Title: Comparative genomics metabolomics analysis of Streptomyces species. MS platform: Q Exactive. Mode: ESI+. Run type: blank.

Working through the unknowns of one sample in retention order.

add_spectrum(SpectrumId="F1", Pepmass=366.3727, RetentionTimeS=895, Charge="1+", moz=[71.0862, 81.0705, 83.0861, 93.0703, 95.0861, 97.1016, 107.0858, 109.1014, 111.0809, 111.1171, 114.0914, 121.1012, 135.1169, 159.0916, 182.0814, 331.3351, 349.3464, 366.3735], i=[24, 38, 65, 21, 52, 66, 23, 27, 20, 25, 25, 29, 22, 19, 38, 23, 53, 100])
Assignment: C24H48NO+; most likely C24H47NO as [M+H]+. No structure assigned. Confidence 0.91.
Peak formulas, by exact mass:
  71.0862: C5H11+
  81.0705: C6H9+
  83.0861: C6H11+
  93.0703: C7H9+
  95.0861: C7H11+
  97.1016: C7H13+
  107.0858: C8H11+
  109.1014: C8H13+
  111.0809: C7H11O+
  111.1171: C8H15+
  114.0914: C6H12NO+
  121.1012: C9H13+
  135.1169: C10H15+
  349.3464: C24H45O+ (loss of NH3)
  366.3735: precursor

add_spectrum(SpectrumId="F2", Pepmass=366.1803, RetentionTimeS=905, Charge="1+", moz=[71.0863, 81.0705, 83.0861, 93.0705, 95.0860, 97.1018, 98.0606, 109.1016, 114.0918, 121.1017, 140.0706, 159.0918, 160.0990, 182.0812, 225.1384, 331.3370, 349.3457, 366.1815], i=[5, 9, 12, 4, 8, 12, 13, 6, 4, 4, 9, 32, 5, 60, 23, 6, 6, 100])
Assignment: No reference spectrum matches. Tentative formulas, best first: C21H24N3O3+, score 0.57. The first would be C21H23N3O3 as [M+H]+. Assuming C21H24N3O3+: assigned ions: 225.1384 C15H17N2+, 182.0812 C9H12NO3+, 159.0918 C10H11N2+, 140.0706 C7H10NO2+, 121.1017 C9H13+, 114.0918 C6H12NO+, 109.1016 C8H13+, 98.0606 C5H8NO+, 97.1018 C7H13+, 95.0860 C7H11+, 93.0705 C7H9+, 83.0861 C6H11+, 81.0705 C6H9+, 71.0863 C5H11+.

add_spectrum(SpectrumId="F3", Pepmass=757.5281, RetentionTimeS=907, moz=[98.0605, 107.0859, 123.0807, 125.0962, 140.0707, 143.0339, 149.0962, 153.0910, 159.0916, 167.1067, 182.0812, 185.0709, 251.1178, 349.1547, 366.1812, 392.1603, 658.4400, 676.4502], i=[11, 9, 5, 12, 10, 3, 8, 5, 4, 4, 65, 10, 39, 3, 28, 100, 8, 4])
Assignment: The ion is C41H74NO11+. The selected precursor is its M+1 isotope peak.

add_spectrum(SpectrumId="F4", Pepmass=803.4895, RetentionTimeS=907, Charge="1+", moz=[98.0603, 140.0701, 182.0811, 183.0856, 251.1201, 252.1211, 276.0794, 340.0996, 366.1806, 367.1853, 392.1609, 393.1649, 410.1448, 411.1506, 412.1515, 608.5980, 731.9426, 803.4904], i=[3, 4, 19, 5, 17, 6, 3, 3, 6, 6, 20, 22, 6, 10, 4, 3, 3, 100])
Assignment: The ion is C43H72NaO12+. Another ion of the same compound would help confirm this.

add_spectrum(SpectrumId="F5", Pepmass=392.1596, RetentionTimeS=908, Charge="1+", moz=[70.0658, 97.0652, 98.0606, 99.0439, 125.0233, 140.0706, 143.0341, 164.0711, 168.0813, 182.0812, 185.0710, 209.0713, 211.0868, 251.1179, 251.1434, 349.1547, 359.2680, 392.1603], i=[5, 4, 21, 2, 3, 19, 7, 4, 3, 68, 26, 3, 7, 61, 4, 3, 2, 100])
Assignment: Ion formula probably C22H22N3O4+. Confidence 0.50.
Peak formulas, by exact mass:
  70.0658: C4H8N+
  97.0652: C6H9O+
  98.0606: C5H8NO+
  125.0233: C6H5O3+
  140.0706: C7H10NO2+
  143.0341: C6H7O4+
  164.0711: C9H10NO2+
  168.0813: C12H10N+
  182.0812: C9H12NO3+
  185.0710: C11H9N2O+
  211.0868: C13H11N2O+
  251.1179: C16H15N2O+
  251.1434: C18H19O+
  349.1547: C21H21N2O3+ (loss of HNCO)
  392.1603: precursor

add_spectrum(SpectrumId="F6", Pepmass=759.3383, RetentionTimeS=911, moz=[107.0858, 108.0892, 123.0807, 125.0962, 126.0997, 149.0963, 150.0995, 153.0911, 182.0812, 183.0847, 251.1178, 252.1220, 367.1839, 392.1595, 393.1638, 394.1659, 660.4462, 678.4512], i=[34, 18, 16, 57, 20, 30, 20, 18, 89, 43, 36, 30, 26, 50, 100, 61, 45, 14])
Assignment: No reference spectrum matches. No confident formula. Fragments with one fitting formula: 149.0963 C10H13O+, 125.0962 C8H13O+, 123.0807 C8H11O+, 107.0858 C8H11+.

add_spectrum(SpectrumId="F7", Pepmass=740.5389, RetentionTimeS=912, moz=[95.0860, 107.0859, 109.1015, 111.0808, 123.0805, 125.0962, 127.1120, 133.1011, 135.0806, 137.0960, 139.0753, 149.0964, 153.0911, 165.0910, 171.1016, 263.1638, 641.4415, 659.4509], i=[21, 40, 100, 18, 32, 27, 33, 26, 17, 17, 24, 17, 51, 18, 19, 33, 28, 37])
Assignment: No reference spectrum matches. No confident formula. Fragments with one fitting formula: 171.1016 C9H15O3+, 149.0964 C10H13O+, 137.0960 C9H13O+, 135.0806 C9H11O+, 133.1011 C10H13+, 127.1120 C8H15O+, 125.0962 C8H13O+, 123.0805 C8H11O+, 111.0808 C7H11O+, 109.1015 C8H13+, 107.0859 C8H11+, 95.0860 C7H11+.

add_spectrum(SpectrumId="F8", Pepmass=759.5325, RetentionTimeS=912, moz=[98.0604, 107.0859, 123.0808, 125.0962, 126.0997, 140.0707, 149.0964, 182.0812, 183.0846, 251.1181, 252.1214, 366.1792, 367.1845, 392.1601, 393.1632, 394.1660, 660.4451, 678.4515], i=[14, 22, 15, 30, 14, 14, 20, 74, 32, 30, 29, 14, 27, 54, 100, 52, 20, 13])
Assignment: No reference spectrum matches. No confident formula. Fragments with one fitting formula: 149.0964 C10H13O+, 140.0707 C7H10NO2+, 125.0962 C8H13O+, 123.0808 C8H11O+, 107.0859 C8H11+, 98.0604 C5H8NO+.

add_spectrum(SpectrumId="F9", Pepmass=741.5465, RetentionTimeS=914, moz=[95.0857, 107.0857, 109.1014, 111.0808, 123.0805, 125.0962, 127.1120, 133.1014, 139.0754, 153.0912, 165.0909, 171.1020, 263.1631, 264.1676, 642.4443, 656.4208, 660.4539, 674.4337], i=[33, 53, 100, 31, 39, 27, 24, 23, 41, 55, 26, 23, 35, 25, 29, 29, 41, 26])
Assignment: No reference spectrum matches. No confident formula. Fragments with one fitting formula: 171.1020 C9H15O3+, 153.0912 C9H13O2+, 133.1014 C10H13+, 127.1120 C8H15O+, 125.0962 C8H13O+, 123.0805 C8H11O+, 111.0808 C7H11O+, 109.1014 C8H13+, 107.0857 C8H11+, 95.0857 C7H11+.

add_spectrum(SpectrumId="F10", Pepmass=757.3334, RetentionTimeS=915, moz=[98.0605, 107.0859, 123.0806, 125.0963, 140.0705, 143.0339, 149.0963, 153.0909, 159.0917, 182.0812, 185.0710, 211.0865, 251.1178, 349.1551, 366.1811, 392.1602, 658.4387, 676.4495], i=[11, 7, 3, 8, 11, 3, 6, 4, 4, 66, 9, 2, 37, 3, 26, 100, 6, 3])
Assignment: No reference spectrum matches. Tentative formulas, best first: C30H53N4O18+, score 0.10. Fragments with one fitting formula: 149.0963 C10H13O+, 140.0705 C7H10NO2+, 125.0963 C8H13O+, 107.0859 C8H11+, 98.0605 C5H8NO+.

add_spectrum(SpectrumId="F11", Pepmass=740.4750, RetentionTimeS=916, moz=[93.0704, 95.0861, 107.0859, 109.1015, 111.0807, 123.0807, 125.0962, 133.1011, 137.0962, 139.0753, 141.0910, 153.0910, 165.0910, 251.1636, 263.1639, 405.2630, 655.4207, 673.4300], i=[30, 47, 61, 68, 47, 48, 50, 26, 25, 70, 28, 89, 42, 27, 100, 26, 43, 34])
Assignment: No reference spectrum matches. No confident formula. Fragments with one fitting formula: 141.0910 C8H13O2+, 137.0962 C9H13O+, 133.1011 C10H13+, 125.0962 C8H13O+, 123.0807 C8H11O+, 111.0807 C7H11O+, 109.1015 C8H13+, 107.0859 C8H11+, 95.0861 C7H11+, 93.0704 C7H9+.

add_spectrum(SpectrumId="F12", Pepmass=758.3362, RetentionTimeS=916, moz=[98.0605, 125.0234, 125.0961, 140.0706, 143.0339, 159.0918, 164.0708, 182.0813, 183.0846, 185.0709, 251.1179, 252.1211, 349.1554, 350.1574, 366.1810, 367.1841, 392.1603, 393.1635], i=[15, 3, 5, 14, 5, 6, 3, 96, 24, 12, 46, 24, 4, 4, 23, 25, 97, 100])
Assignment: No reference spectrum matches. No confident formula. Fragments with one fitting formula: 159.0918 C10H11N2+, 143.0339 C6H7O4+, 140.0706 C7H10NO2+, 98.0605 C5H8NO+.

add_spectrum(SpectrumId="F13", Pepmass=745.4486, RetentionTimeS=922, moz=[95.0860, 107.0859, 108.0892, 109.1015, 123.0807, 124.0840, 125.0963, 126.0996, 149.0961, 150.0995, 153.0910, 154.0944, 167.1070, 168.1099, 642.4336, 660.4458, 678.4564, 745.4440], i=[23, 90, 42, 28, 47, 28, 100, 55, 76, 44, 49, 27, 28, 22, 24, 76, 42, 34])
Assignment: C40H66NaO11+; most likely C40H66O11 as [M+Na]+. No structure assigned. Another ion of the same compound would help confirm this. Confidence 0.82.
Peak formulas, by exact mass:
  95.0860: C7H11+
  107.0859: C8H11+
  109.1015: C8H13+
  123.0807: C8H11O+
  125.0963: C8H13O+
  149.0961: C10H13O+
  153.0910: C9H13O2+
  167.1070: C10H15O2+
  660.4458: C35H64O11+•
  745.4440: precursor

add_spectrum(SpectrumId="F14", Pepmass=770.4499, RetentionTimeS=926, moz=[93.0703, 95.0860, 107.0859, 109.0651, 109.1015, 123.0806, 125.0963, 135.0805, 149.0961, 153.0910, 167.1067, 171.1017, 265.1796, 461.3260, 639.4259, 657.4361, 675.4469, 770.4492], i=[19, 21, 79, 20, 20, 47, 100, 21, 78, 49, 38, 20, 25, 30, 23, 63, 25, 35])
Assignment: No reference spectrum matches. No confident formula. Fragments with one fitting formula: 171.1017 C9H15O3+, 149.0961 C10H13O+, 135.0805 C9H11O+, 125.0963 C8H13O+, 123.0806 C8H11O+, 109.1015 C8H13+, 109.0651 C7H9O+, 107.0859 C8H11+, 95.0860 C7H11+, 93.0703 C7H9+.

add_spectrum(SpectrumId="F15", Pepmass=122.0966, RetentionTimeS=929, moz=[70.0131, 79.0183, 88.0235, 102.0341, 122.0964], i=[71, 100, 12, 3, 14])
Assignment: Ion formula probably C8H12N+. The call may need more than this one scan. Much of the strong signal is not assigned to this ion.

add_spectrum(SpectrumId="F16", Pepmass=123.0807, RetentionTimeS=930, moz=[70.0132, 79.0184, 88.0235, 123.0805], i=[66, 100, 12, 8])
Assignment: C8H11O+; most likely C8H10O as [M+H]+. No structure assigned. Confidence 0.85.
Peak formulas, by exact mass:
  79.0184: C5H3O+ (loss of C3H8)
  123.0805: precursor
Ranked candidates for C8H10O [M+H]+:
  4-Methylbenzyl alcohol, Cc1ccc(CO)cc1 0.11
  2-Methylbenzyl alcohol, Cc1ccccc1CO 0.05
  2-Phenylethanol, OCCc1ccccc1 0.05
  Benzyl methyl ether, COCc1ccccc1 0.04
  1-Phenylethanol, CC(O)c1ccccc1 0.04
  not listed 0.71

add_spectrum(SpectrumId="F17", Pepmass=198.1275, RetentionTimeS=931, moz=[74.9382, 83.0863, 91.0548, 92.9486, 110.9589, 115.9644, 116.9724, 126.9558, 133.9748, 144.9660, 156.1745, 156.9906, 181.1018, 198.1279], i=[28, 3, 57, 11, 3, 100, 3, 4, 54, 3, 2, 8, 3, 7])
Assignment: The ion is C14H16N+. Much of the strong signal is not assigned to this ion.

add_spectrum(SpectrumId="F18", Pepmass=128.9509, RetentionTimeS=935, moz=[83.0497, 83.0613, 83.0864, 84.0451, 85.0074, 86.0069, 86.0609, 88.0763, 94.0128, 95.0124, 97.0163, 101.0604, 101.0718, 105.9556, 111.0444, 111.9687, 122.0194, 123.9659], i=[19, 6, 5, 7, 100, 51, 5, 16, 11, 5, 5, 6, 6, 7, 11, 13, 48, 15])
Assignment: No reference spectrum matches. No confident formula.

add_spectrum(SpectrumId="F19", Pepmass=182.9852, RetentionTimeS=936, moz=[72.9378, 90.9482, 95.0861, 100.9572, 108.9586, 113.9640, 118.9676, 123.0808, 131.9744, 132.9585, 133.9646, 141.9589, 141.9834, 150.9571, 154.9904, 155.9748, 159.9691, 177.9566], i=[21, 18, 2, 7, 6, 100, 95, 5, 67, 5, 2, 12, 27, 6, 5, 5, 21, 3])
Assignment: Likely inorganic or metal-containing ion. Confidence 0.80.

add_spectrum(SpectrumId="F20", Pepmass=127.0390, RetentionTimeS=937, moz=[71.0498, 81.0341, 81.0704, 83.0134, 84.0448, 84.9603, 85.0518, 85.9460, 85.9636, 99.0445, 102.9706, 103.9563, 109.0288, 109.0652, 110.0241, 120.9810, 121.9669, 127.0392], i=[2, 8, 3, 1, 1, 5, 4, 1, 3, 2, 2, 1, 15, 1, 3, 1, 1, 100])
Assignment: The ion is C6H7O3+. A better scan would help confirm this. Confidence 0.92.
Peak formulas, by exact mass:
  71.0498: C4H7O+ (loss of C2O2)
  81.0341: C5H5O+ (loss of CH2O2)
  83.0134: C4H3O2+ (loss of C2H4O)
  99.0445: C5H7O2+ (loss of CO)
  109.0288: C6H5O2+ (loss of H2O)
  127.0392: precursor

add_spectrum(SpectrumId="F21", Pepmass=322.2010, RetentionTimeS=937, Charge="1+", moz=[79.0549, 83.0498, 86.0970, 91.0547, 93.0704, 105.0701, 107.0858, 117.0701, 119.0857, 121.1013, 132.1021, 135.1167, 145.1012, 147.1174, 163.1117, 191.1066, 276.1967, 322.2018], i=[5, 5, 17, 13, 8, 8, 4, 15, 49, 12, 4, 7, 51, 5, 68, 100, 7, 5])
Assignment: Likely CFA-L-isoleucine, CCC1C=C(C(=O)NC(C(=O)O)C(C)CC)C2CCC(=O)C2C1 or a close isomer (C18H27NO4, [M+H]+). Class: Carboxylic acids and derivatives. Confidence 0.71.
Peak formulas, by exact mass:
  79.0549: C6H7+
  83.0498: C5H7O+
  86.0970: C5H12N+
  91.0547: C7H7+
  93.0704: C7H9+
  105.0701: C8H9+
  107.0858: C8H11+
  117.0701: C9H9+
  119.0857: C9H11+
  121.1013: C9H13+
  135.1167: C10H15+
  145.1012: C11H13+
  147.1174: C11H15+
  163.1117: C11H15O+
  191.1066: C12H15O2+
  276.1967: C17H26NO2+ (loss of CH2O2)
  322.2018: precursor
Ranked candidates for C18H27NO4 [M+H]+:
  CFA-L-isoleucine, CCC1C=C(C(=O)NC(C(=O)O)C(C)CC)C2CCC(=O)C2C1 0.44
  not listed 0.56

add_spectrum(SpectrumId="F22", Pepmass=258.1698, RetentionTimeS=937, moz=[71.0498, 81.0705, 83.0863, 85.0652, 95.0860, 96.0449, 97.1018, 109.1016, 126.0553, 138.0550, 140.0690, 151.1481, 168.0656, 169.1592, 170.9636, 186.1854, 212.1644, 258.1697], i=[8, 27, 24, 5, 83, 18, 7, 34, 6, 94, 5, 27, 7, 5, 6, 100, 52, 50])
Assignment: C13H24NO4+; most likely C13H23NO4 as [M+H]+. No structure assigned. Class: Carboxylic acids and derivatives. Confidence 0.88.
Peak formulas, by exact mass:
  71.0498: C4H7O+
  81.0705: C6H9+
  83.0863: C6H11+
  85.0652: C5H9O+
  95.0860: C7H11+
  96.0449: C5H6NO+
  97.1018: C7H13+
  109.1016: C8H13+
  126.0553: C6H8NO2+
  138.0550: C7H8NO2+
  151.1481: C11H19+
  169.1592: C11H21O+ (loss of C2H3NO3)
  186.1854: C11H24NO+ (loss of C2O3)
  212.1644: C12H22NO2+ (loss of CH2O2)
  258.1697: precursor

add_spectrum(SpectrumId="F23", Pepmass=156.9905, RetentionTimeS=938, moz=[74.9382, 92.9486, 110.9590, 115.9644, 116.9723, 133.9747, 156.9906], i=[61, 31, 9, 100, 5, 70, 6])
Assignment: Likely inorganic or metal-containing ion. Confidence 0.80.

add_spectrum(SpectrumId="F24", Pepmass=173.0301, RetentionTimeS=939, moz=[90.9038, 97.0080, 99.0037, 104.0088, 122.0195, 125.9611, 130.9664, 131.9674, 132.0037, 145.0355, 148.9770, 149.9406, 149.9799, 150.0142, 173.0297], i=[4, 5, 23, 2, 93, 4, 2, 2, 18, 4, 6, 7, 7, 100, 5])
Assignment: Likely inorganic or metal-containing ion. A better scan would help confirm this. Confidence 0.78.

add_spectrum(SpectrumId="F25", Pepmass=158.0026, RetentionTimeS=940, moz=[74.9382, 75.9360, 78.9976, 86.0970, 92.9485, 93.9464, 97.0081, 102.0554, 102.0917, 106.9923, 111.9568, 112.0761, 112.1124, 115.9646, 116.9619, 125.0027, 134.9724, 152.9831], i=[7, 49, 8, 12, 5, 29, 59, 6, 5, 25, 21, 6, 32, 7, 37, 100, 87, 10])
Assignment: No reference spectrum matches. No confident formula.
